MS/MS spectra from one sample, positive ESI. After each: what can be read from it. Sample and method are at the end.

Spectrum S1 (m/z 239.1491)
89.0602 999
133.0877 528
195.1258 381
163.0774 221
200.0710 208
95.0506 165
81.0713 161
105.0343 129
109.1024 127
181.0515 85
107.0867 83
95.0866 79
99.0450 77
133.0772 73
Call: Best ion formula, uncertain: C10H23O6+. This spectrum alone may not be enough to confirm it. Retention 196 s.

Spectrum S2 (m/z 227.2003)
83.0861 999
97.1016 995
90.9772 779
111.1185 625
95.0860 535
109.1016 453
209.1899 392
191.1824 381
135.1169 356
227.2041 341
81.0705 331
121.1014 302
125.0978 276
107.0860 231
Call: Precursor loses H2O to 209.1899. The ion is C14H27O2+. A better scan would help confirm this. Retention 325 s.

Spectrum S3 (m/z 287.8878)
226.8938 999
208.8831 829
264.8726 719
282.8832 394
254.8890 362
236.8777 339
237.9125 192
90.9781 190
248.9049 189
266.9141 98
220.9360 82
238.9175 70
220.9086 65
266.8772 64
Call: Reads as inorganic or metal-containing ion. (p = 0.80). Retention 35 s.

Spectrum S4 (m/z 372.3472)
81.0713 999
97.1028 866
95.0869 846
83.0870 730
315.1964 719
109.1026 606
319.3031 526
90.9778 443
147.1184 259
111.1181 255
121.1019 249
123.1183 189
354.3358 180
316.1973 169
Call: Fragments with one fitting formula: 121.1019 C9H13+. Retention 318 s.

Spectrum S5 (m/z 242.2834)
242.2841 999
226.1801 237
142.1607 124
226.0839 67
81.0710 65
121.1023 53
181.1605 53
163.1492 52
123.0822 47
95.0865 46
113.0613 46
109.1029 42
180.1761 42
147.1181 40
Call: Best ion formula, uncertain: C16H36N+. A better scan would help confirm this. Retention 262 s.

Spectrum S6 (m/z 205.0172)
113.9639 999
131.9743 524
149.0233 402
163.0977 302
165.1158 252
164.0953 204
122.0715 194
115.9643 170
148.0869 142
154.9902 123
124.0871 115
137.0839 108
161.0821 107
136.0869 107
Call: Likely iron adduct ion: FeC7H9N4+. (p = 0.77). Retention 345 s.

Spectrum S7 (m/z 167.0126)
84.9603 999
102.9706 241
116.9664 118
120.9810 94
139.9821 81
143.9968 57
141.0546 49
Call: Reads as inorganic or metal-containing ion. (p = 0.80). Retention 115 s.

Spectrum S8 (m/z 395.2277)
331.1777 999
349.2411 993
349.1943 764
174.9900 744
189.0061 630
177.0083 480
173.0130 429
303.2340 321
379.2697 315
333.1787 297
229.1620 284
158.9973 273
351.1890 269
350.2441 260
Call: No annotation. Retention 351 s.

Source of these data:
Source given for the study: environmental samples
Acquired on: Q Exactive
Study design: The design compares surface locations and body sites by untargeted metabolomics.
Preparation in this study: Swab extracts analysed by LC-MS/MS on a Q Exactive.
Material: car surface swab
Area: driver
Study: MS Human habitat Group 3
Accession: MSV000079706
